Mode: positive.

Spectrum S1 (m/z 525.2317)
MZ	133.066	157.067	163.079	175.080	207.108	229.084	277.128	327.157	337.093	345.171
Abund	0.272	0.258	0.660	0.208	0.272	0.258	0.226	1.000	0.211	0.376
annotation	C9H9O+	-	-	-	-	C14H13O3+	C12H21O7+	C20H23O4+ loss of C6H14O7	C16H17O8+ loss of C10H20O3	C20H25O5+ loss of C6H12O6
ID: Ion formula probably C26H37O11+. Confidence 0.84. Eluted at 3.1 min.
Structure candidates for C26H36O11 [M+H]+, most likely first: COc1cc(CCC(CC(O)CCc2ccc(O)c(O)c2)OC2OC(CO)C(O)C(O)C2O)ccc1O (0.11); none of these (0.89)

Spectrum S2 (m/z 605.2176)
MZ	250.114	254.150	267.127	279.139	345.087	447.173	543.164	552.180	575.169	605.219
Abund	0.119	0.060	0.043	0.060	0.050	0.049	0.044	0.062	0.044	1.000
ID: The ion is C28H38NaO13+. A better scan would help confirm this. Eluted at 2.9 min.

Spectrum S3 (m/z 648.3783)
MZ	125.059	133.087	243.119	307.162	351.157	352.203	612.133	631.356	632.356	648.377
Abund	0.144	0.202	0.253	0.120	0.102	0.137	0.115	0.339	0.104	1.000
annotation	C7H9O2+	C6H13O3+	-	-	C22H23O4+	C23H28O3+•	-	C28H55O15+ loss of NH3	-	precursor
ID: The ion is C28H58NO15+. A better scan would help confirm this. Confidence 0.92. Eluted at 3.1 min.

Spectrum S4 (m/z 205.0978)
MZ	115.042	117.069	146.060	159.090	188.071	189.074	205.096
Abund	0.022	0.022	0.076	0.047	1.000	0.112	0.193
annotation	-	-	C9H8NO+ loss of C2H5NO	-	C11H10NO2+ loss of NH3	-	precursor
ID: [M+H]+ of C11H12N2O2, probably Tryptophan, NC(Cc1c[nH]c2ccccc12)C(=O)O. Likely class: Indoles and derivatives. Confidence 0.78. Eluted at 1.7 min.
Structure candidates for C11H12N2O2 [M+H]+, most likely first: Tryptophan, NC(Cc1c[nH]c2ccccc12)C(=O)O (0.78); none of these (0.22)

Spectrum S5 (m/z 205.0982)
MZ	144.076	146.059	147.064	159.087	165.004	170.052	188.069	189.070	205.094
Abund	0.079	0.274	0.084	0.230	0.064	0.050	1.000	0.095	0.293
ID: Ion formula probably C11H13N2O2+. A better scan would help confirm this. Eluted at 1.3 min.

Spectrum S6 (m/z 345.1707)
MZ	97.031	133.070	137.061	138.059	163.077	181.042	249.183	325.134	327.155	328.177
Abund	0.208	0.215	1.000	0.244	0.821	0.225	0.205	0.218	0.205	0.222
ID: The ion is C20H25O5+. Some main peaks are unassigned, so the spectrum may be mixed. Eluted at 3.1 min.

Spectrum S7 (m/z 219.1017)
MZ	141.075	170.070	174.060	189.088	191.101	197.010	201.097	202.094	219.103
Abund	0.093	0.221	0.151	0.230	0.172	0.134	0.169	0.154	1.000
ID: The ion is C13H15O3+. A better scan would help confirm this. Eluted at 2.9 min.

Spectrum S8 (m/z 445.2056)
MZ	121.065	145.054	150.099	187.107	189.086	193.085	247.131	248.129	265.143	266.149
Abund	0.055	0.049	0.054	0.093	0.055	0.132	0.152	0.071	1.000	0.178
annotation	C8H9O+	-	-	-	-	C11H13O3+	C15H19O3+ loss of C6H14O7	-	C15H21O4+ loss of C6H12O6	-
ID: C21H33O10+; most likely C21H32O10 as [M+H]+. No structure assigned. A better scan would help confirm this. Confidence 0.76. Eluted at 2.7 min.
Structure candidates for C21H32O10 [M+H]+, most likely first: dihydrophaseic acid 4-O-glucoside, CC(C=CC1(O)C2(C)COC1(C)CC(OC1OC(CO)C(O)C(O)C1O)C2)=CC(=O)O (0.13); none of these (0.87)

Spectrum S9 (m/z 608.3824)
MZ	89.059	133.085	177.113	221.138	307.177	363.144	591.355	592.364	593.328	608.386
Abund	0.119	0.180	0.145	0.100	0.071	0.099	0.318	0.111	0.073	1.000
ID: Ion formula probably C26H58NO14+. Eluted at 3.1 min.

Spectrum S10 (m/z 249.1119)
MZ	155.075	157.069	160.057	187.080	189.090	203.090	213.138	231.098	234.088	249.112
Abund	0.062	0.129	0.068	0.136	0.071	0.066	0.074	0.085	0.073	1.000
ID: Ion formula probably C14H17O4+. Eluted at 2.9 min.

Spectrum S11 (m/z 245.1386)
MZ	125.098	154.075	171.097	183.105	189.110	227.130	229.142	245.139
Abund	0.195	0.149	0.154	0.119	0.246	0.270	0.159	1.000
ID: Ion formula probably C12H21O5+. A better scan would help confirm this. Eluted at 3.2 min.

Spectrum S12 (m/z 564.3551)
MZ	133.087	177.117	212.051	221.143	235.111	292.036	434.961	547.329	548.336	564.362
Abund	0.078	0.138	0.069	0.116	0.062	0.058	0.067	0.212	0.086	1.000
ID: Ion formula probably C24H54NO13+. Eluted at 3.0 min.

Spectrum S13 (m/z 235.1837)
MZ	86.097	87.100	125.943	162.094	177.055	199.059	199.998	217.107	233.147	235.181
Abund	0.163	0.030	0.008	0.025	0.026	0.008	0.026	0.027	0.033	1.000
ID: Small ions: 86.097 C5H12N+. Candidate ion formulas, none certain: C11H27N2OS+ 0.13. Eluted at 0.9 min.

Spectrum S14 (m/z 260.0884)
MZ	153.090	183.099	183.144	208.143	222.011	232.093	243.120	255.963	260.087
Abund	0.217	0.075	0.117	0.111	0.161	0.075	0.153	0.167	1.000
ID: The ion is C12H15NNaO4+. Another ion of the same compound would help confirm this. Eluted at 3.0 min.

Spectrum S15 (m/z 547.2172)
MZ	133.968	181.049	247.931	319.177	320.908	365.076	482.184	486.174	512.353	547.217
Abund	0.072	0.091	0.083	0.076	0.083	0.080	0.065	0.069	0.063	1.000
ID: Ion formula probably C26H36NaO11+. Another ion of the same compound would help confirm this. Eluted at 3.1 min.

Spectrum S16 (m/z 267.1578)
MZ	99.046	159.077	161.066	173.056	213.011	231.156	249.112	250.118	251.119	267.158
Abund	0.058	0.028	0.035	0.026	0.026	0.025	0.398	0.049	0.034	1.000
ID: The ion is C15H23O4+. A better scan would help confirm this. Eluted at 3.1 min.

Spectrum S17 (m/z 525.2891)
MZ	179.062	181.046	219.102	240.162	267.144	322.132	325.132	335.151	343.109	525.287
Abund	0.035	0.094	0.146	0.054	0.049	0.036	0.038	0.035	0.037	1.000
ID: The ion is C22H46NaO12+. Another ion of the same compound would help confirm this. Eluted at 2.9 min.

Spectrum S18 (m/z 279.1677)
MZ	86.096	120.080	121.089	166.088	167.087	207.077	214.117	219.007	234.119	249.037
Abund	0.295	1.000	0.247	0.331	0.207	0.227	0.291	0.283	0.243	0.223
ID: Small ions: 120.080 C8H10N+, 86.096 C5H12N+. Eluted at 2.8 min.

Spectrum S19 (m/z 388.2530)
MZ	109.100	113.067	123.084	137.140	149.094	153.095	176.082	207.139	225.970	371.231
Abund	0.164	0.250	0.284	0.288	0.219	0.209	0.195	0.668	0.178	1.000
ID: The ion is C16H38NO9+. A better scan would help confirm this. Eluted at 2.6 min.

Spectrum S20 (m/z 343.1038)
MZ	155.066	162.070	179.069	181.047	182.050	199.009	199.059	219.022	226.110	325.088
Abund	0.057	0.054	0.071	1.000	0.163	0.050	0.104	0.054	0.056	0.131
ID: Ion formula probably C15H19O9+. A better scan would help confirm this. Some main peaks are unassigned, so the spectrum may be mixed. Eluted at 3.0 min.

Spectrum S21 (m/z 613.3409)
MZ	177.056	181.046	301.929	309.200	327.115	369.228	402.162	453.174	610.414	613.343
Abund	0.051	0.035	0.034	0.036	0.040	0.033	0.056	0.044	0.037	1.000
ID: The ion is C26H54NaO14+. Another ion of the same compound would help confirm this. Eluted at 3.1 min.

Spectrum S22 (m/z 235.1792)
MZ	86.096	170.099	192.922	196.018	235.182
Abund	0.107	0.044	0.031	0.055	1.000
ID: Ion formula probably C14H23N2O+. Eluted at 3.0 min.

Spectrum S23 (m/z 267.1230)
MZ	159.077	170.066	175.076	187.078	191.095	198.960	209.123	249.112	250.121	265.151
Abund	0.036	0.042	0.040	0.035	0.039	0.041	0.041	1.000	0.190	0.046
annotation	-	-	C11H11O2+ loss of C3H8O3	-	-	-	-	C14H17O4+ loss of H2O	C14H18O4+•	-
ID: Ion formula probably C14H19O5+. A better scan would help confirm this. Confidence 0.79. Eluted at 2.9 min.

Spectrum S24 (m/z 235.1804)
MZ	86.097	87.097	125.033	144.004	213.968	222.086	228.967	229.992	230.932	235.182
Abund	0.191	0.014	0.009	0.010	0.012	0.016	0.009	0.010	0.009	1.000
annotation	C5H12N+ loss of C9H11NO	-	-	-	-	-	-	-	-	precursor
ID: C14H23N2O+; most likely C14H22N2O as [M+H]+. No structure assigned. Confidence 0.85. Eluted at 2.5 min.

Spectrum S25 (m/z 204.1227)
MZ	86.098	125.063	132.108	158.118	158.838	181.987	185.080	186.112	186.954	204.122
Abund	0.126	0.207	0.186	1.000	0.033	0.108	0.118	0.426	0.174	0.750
annotation	C5H12N+ loss of C4H6O4	-	-	C8H16NO2+ loss of CH2O2	-	-	-	C9H16NO3+ loss of H2O	-	precursor
ID: The ion is C9H18NO4+. Likely class: Carboxylic acids and derivatives. A better scan would help confirm this. Confidence 0.97. Eluted at 2.8 min.

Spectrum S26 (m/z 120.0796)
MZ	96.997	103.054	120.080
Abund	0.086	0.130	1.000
annotation	-	C8H7+ loss of NH3	precursor
ID: Ion formula probably C8H10N+. Confidence 0.83. Eluted at 0.8 min.

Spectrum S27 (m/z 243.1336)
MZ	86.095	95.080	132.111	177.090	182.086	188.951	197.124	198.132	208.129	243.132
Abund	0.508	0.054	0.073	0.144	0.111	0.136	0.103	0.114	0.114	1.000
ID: The ion is C11H19N2O4+. A better scan would help confirm this. Eluted at 2.5 min.

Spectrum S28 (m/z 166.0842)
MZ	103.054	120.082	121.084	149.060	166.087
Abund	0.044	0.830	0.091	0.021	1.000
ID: Not annotated. Eluted at 0.9 min.

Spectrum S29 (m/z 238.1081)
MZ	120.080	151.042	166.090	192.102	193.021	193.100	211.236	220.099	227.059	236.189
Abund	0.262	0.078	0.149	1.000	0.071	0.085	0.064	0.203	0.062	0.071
annotation	C8H10N+ loss of C4H6O4	-	-	C11H14NO2+ loss of CH2O2	-	-	-	-	-	-
ID: Tentatively N-lactoyl-phenylalanine, CC(O)C(=O)NC(Cc1ccccc1)C(=O)O (C12H15NO4, [M+H]+). A better scan would help confirm this. Confidence 0.58. Eluted at 2.9 min.
Structure candidates for C12H15NO4 [M+H]+, most likely first: N-lactoyl-phenylalanine, CC(O)C(=O)NC(Cc1ccccc1)C(=O)O (0.58); none of these (0.42)

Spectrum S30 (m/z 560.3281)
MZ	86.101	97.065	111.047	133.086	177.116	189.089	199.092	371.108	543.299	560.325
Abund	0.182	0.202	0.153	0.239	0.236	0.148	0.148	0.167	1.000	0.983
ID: Mass differences fit NH3 to 543.299. Candidate ion formulas, none certain: C34H43FN3O3+ 0.10. Eluted at 2.9 min.

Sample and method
Source: Homo sapiens
Acquired on: maXis
Preparation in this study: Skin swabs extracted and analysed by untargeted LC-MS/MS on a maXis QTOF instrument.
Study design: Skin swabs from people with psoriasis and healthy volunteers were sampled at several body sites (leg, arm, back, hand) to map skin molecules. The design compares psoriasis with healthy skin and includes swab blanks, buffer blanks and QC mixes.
This injection: material: skin swab; clinical group: psoriasis
Project: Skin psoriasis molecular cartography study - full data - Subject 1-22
